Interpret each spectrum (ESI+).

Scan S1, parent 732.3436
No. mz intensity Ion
1 70.0659 100 C4H8N+
2 97.0767 6 C5H9N2+
3 107.0495 15 C7H7O+
4 112.0873 16 C5H10N3+
5 120.0810 24 C8H10N+
6 126.0552 7 C6H8NO2+
7 140.0818 20 C6H10N3O+
8 166.0976 21 C8H12N3O+
9 173.0598 13 C11H9O2+
10 190.0865 9 C11H12NO2+
11 194.0925 7 C9H12N3O2+
12 213.1022 6
13 214.0858 6
14 259.1072 5
Interpretation: [M+H]+ of C36H45N9O8; a weak lead is cyclotheonamide A, N=C(N)NCCCC1NC(=O)C2CCCN2C(=O)C(NC=O)CNC(=O)C=CC(Cc2ccc(O)cc2)NC(=O)C(Cc2ccccc2)NC(=O)C1=O or something close to it. Likely class: Carboxylic acids and derivatives. Confidence 0.51. RT 10.4 min.
Chance of each structure for C36H45N9O8 [M+H]+: cyclotheonamide A, N=C(N)NCCCC1NC(=O)C2CCCN2C(=O)C(NC=O)CNC(=O)C=CC(Cc2ccc(O)cc2)NC(=O)C(Cc2ccccc2)NC(=O)C1=O (0.42) | N=C(N)N1CCCC2NC(=O)C3CCCN3C(=O)C(NC=O)CNC(=O)C=CC(Cc3ccc(O)cc3)NC(=O)C(Cc3ccccc3)NC(=O)C21O (0.05) | NC1=NC(=O)C2(O)C(NC(=O)C3CCCN3C(=O)C(CNC(=O)CC3NC(Cc4ccccc4)C(=O)NC3Cc3ccc(O)cc3)NC=O)CCCN12 (0.03) | NC1=NC(=O)C2(O)C(NC(=O)C3CCCN3C(=O)C(CNC(=O)C=CC(Cc3ccc(O)cc3)NC(=O)C(N)Cc3ccccc3)NC=O)CCCN12 (0.03) | other (0.47)

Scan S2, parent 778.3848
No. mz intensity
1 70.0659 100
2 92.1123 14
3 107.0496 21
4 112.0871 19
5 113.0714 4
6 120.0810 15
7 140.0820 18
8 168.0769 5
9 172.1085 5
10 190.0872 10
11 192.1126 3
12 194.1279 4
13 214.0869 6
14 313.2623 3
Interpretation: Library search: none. Formula: undetermined. By mass alone: 140.0820 C6H10N3O+, 120.0810 C8H10N+, 112.0871 C5H10N3+, 107.0496 C7H7O+, 70.0659 C4H8N+. Often a marker: 70.0659 (proline immonium); isomers are possible. RT 10.4 min.

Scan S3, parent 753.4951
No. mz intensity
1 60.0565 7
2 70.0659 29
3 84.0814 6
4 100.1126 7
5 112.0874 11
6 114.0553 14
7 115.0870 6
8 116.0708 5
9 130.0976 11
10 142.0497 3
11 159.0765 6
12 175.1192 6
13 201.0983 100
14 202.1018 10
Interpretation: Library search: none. Formula: undetermined. By mass alone: 159.0765 C6H11N2O3+, 130.0976 C5H12N3O+, 115.0870 C5H11N2O+, 114.0553 C5H8NO2+, 112.0874 C5H10N3+, 100.1126 C6H14N+, 84.0814 C5H10N+, 70.0659 C4H8N+. Often a marker: 70.0659 (proline immonium); isomers are possible. RT 11.4 min.

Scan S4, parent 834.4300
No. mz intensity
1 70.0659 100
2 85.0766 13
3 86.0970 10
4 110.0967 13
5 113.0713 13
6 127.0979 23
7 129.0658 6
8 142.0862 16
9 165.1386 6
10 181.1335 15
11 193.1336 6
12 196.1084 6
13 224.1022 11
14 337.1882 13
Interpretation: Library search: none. Formula: undetermined. By mass alone: 165.1386 C10H17N2+, 129.0658 C5H9N2O2+, 127.0979 C5H11N4+, 113.0713 C5H9N2O+, 110.0967 C7H12N+, 86.0970 C5H12N+, 85.0766 C4H9N2+, 70.0659 C4H8N+. Often a marker: 70.0659 (proline immonium); isomers are possible. RT 10.6 min.

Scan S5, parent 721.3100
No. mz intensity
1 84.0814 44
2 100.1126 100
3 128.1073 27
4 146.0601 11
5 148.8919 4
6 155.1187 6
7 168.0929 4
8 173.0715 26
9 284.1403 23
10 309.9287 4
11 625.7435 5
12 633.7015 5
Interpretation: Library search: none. Formula: undetermined. By mass alone: 155.1187 C8H15N2O+, 128.1073 C7H14NO+, 100.1126 C6H14N+, 84.0814 C5H10N+. Often a marker: 84.0814 (lysine or pipecolate immonium); isomers are possible. RT 11.2 min.

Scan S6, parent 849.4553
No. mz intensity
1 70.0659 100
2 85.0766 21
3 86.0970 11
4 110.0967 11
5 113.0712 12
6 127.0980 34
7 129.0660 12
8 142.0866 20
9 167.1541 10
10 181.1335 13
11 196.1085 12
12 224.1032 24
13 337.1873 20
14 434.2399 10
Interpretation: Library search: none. Formula: undetermined. By mass alone: 129.0660 C5H9N2O2+, 127.0980 C5H11N4+, 113.0712 C5H9N2O+, 110.0967 C7H12N+, 86.0970 C5H12N+, 85.0766 C4H9N2+, 70.0659 C4H8N+. Often a marker: 70.0659 (proline immonium); isomers are possible. RT 10.9 min.

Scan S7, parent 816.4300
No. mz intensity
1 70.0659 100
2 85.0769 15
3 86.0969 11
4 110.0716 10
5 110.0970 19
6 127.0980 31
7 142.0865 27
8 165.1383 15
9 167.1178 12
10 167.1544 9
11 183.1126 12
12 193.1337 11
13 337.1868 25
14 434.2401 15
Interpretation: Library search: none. Formula: undetermined. By mass alone: 167.1544 C10H19N2+, 127.0980 C5H11N4+, 110.0970 C7H12N+, 110.0716 C5H8N3+, 86.0969 C5H12N+, 85.0769 C4H9N2+, 70.0659 C4H8N+. Often a marker: 70.0659 (proline immonium); isomers are possible. RT 11.2 min.

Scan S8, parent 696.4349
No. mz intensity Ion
1 66.9534 3
2 70.0659 16
3 87.0445 20 C4H7O2+
4 89.0604 100 C4H9O2+ (*CCOCCO)
5 133.0860 5 C6H13O3+ (*CCOCCOCCO)
6 345.7882 4
Interpretation: [M+NH4]+ of C30H62O16, probably HO-PEG15-OH, OCCOCCOCCOCCOCCOCCOCCOCCOCCOCCOCCOCCOCCOCCOCCO. Likely class: Organooxygen compounds. Confidence 0.85. RT 10.3 min.
Chance of each structure for C30H62O16 [M+NH4]+: HO-PEG15-OH, OCCOCCOCCOCCOCCOCCOCCOCCOCCOCCOCCOCCOCCOCCOCCO (0.85) | other (0.15)

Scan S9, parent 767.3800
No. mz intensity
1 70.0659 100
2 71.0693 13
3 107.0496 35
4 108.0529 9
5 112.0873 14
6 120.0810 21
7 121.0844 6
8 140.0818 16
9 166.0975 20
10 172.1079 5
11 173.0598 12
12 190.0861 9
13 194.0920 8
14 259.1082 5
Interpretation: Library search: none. Formula: undetermined. By mass alone: 166.0975 C8H12N3O+, 140.0818 C6H10N3O+, 120.0810 C8H10N+, 112.0873 C5H10N3+, 107.0496 C7H7O+, 70.0659 C4H8N+. Often a marker: 120.0810 (phenylalanine immonium), 70.0659 (proline immonium); isomers are possible. RT 10.4 min.

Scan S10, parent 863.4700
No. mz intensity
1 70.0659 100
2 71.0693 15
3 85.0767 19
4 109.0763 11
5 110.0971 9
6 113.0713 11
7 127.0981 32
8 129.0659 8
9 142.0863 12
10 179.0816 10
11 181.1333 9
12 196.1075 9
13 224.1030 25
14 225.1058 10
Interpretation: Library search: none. Formula: undetermined. By mass alone: 129.0659 C5H9N2O2+, 127.0981 C5H11N4+, 113.0713 C5H9N2O+, 110.0971 C7H12N+, 109.0763 C6H9N2+, 85.0767 C4H9N2+, 70.0659 C4H8N+. Often a marker: 70.0659 (proline immonium); isomers are possible. RT 10.7 min.

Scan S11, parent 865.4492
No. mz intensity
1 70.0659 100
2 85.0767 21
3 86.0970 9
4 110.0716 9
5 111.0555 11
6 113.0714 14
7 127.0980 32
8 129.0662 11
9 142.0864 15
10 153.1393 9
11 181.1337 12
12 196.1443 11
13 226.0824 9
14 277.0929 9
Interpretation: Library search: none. Formula: undetermined. By mass alone: 153.1393 C9H17N2+, 129.0662 C5H9N2O2+, 127.0980 C5H11N4+, 113.0714 C5H9N2O+, 111.0555 C5H7N2O+, 110.0716 C5H8N3+, 86.0970 C5H12N+, 85.0767 C4H9N2+, 70.0659 C4H8N+. Often a marker: 70.0659 (proline immonium); isomers are possible. RT 10.2 min.

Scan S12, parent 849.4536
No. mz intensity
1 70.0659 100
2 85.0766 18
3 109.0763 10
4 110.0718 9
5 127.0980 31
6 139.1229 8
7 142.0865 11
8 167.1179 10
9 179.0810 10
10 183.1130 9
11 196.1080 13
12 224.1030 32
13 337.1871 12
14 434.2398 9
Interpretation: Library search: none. Formula: undetermined. By mass alone: 139.1229 C8H15N2+, 127.0980 C5H11N4+, 110.0718 C5H8N3+, 109.0763 C6H9N2+, 85.0766 C4H9N2+, 70.0659 C4H8N+. Often a marker: 70.0659 (proline immonium); isomers are possible. RT 10.5 min.

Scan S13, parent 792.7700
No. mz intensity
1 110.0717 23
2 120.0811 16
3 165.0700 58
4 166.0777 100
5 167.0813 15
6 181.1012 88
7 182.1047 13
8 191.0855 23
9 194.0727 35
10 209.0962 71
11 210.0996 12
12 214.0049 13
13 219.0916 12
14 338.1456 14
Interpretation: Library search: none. Formula: undetermined. By mass alone: 120.0811 C8H10N+, 110.0717 C5H8N3+. Often a marker: 120.0811 (phenylalanine immonium), 110.0717 (histidine immonium); isomers are possible. RT 11.7 min.

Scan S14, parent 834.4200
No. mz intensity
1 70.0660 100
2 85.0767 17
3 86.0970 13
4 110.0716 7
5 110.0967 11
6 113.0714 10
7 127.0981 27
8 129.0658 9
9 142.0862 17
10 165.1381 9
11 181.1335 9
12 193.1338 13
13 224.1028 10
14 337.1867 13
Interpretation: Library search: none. Formula: undetermined. By mass alone: 129.0658 C5H9N2O2+, 127.0981 C5H11N4+, 113.0714 C5H9N2O+, 110.0967 C7H12N+, 110.0716 C5H8N3+, 86.0970 C5H12N+, 85.0767 C4H9N2+, 70.0660 C4H8N+. Often a marker: 70.0660 (proline immonium); isomers are possible. RT 11.0 min.

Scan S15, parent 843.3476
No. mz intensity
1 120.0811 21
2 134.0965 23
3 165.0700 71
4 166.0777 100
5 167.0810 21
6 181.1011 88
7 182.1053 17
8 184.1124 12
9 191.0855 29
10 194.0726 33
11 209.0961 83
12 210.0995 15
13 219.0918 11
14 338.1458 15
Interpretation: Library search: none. Formula: undetermined. By mass alone: 134.0965 C9H12N+, 120.0811 C8H10N+. Often a marker: 120.0811 (phenylalanine immonium); isomers are possible. RT 11.4 min.

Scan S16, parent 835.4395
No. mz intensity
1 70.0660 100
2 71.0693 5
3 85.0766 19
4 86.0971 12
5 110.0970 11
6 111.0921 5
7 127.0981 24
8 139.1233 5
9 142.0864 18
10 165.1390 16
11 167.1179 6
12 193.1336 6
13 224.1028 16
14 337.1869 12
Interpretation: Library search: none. Formula: undetermined. By mass alone: 165.1390 C10H17N2+, 127.0981 C5H11N4+, 110.0970 C7H12N+, 86.0971 C5H12N+, 85.0766 C4H9N2+, 70.0660 C4H8N+. Often a marker: 70.0660 (proline immonium); isomers are possible. RT 10.9 min.

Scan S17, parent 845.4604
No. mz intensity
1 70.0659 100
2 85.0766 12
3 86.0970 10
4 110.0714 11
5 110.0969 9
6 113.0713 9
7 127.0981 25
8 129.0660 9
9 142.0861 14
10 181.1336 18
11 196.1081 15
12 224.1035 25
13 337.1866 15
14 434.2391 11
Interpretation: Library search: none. Formula: undetermined. By mass alone: 129.0660 C5H9N2O2+, 127.0981 C5H11N4+, 113.0713 C5H9N2O+, 110.0969 C7H12N+, 110.0714 C5H8N3+, 86.0970 C5H12N+, 85.0766 C4H9N2+, 70.0659 C4H8N+. Often a marker: 70.0659 (proline immonium); isomers are possible. RT 10.8 min.

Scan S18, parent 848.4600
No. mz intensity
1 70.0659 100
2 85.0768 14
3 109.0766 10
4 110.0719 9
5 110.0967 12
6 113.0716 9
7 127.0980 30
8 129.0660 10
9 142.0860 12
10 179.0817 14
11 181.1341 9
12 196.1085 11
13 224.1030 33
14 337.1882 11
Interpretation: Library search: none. Formula: undetermined. By mass alone: 129.0660 C5H9N2O2+, 127.0980 C5H11N4+, 113.0716 C5H9N2O+, 110.0967 C7H12N+, 110.0719 C5H8N3+, 109.0766 C6H9N2+, 85.0768 C4H9N2+, 70.0659 C4H8N+. Often a marker: 70.0659 (proline immonium); isomers are possible. RT 10.4 min.

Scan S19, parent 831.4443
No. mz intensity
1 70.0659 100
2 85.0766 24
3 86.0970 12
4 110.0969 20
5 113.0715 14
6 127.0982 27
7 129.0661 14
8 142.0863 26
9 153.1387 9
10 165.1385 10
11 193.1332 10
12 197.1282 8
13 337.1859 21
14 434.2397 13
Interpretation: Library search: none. Formula: undetermined. By mass alone: 153.1387 C9H17N2+, 129.0661 C5H9N2O2+, 127.0982 C5H11N4+, 113.0715 C5H9N2O+, 110.0969 C7H12N+, 86.0970 C5H12N+, 85.0766 C4H9N2+, 70.0659 C4H8N+. Often a marker: 70.0659 (proline immonium); isomers are possible. RT 11.1 min.

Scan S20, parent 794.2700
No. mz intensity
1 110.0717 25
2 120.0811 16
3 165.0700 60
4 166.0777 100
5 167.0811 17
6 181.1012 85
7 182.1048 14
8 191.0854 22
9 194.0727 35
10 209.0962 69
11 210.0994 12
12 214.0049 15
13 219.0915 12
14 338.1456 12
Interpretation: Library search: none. Formula: undetermined. By mass alone: 120.0811 C8H10N+, 110.0717 C5H8N3+. Often a marker: 120.0811 (phenylalanine immonium), 110.0717 (histidine immonium); isomers are possible. RT 11.8 min.

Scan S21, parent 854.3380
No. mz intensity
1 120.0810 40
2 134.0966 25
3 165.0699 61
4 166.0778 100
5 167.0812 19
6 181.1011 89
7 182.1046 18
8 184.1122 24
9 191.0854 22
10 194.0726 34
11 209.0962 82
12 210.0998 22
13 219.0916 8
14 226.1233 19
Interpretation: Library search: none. Formula: undetermined. By mass alone: 134.0966 C9H12N+, 120.0810 C8H10N+. Often a marker: 120.0810 (phenylalanine immonium); isomers are possible. RT 11.4 min.

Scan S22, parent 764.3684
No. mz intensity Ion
1 70.0659 100 C4H8N+
2 71.0693 5
3 107.0495 36 C7H7O+
4 112.0873 13 C5H10N3+
5 115.0869 5 C5H11N2O+
6 120.0811 21 C8H10N+
7 126.0551 5 C6H8NO2+
8 140.0819 20 C6H10N3O+
9 166.0973 20 C8H12N3O+
10 172.1079 6 C7H14N3O2+
11 173.0600 13 C11H9O2+
12 190.0859 14 C9H10N4O+•
13 194.0926 9 C9H12N3O2+
14 259.1084 5 C14H15N2O3+
Interpretation: Tentative composition C37H50N9O9+. Confidence 0.81. RT 10.5 min.

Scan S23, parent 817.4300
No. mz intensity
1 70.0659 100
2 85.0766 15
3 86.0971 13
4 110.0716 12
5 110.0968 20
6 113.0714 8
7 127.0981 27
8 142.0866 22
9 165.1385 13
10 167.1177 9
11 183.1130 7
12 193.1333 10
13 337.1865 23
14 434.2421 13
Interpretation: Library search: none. Formula: undetermined. By mass alone: 142.0866 C7H12NO2+, 127.0981 C5H11N4+, 113.0714 C5H9N2O+, 110.0968 C7H12N+, 110.0716 C5H8N3+, 86.0971 C5H12N+, 85.0766 C4H9N2+, 70.0659 C4H8N+. Often a marker: 70.0659 (proline immonium); isomers are possible. RT 11.1 min.

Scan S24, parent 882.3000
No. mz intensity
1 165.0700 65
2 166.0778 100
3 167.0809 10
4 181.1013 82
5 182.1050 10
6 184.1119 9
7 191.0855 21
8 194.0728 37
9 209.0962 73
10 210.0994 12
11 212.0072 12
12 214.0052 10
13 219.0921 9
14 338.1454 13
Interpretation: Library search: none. Formula: undetermined. RT 11.7 min.

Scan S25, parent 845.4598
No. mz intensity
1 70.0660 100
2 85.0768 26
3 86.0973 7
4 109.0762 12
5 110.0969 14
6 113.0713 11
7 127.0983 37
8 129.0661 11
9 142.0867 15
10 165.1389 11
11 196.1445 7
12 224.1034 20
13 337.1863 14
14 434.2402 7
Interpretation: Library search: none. Formula: undetermined. By mass alone: 165.1389 C10H17N2+, 142.0867 C7H12NO2+, 129.0661 C5H9N2O2+, 127.0983 C5H11N4+, 113.0713 C5H9N2O+, 110.0969 C7H12N+, 109.0762 C6H9N2+, 86.0973 C5H12N+, 85.0768 C4H9N2+, 70.0660 C4H8N+. Often a marker: 70.0660 (proline immonium); isomers are possible. RT 11.2 min.

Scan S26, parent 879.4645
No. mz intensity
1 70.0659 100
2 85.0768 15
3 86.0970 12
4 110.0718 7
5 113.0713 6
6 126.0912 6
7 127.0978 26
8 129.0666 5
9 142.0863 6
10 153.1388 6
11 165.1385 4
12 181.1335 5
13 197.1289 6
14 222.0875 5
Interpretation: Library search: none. Formula: undetermined. By mass alone: 153.1388 C9H17N2+, 127.0978 C5H11N4+, 113.0713 C5H9N2O+, 110.0718 C5H8N3+, 86.0970 C5H12N+, 85.0768 C4H9N2+, 70.0659 C4H8N+. Often a marker: 70.0659 (proline immonium); isomers are possible. RT 10.4 min.

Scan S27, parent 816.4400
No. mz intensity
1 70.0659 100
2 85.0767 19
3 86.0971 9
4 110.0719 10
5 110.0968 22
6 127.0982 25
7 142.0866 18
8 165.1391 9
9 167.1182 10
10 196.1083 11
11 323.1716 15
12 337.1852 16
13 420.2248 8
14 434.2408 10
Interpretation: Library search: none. Formula: undetermined. By mass alone: 165.1391 C10H17N2+, 127.0982 C5H11N4+, 110.0968 C7H12N+, 110.0719 C5H8N3+, 86.0971 C5H12N+, 85.0767 C4H9N2+, 70.0659 C4H8N+. Often a marker: 70.0659 (proline immonium); isomers are possible. RT 11.0 min.

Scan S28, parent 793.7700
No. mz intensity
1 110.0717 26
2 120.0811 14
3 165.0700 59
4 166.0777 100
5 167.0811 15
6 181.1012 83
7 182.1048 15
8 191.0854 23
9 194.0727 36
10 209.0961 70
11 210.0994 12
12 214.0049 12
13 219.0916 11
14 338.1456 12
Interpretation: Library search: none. Formula: undetermined. By mass alone: 120.0811 C8H10N+, 110.0717 C5H8N3+. Often a marker: 110.0717 (histidine immonium); isomers are possible. RT 11.7 min.

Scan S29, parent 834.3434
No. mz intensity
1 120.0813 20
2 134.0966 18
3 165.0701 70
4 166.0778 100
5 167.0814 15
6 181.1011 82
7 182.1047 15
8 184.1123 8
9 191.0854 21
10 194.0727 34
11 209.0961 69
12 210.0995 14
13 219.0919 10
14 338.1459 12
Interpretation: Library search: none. Formula: undetermined. By mass alone: 134.0966 C9H12N+, 120.0813 C8H10N+. Often a marker: 120.0813 (phenylalanine immonium); isomers are possible. RT 11.4 min.

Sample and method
Sample origin: Theonella swinhoei
Instrument: Q Exactive
Preparation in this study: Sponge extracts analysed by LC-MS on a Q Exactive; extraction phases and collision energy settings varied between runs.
Material: sponge tissue
Data set: Theonella swinhoei (white chemotype)
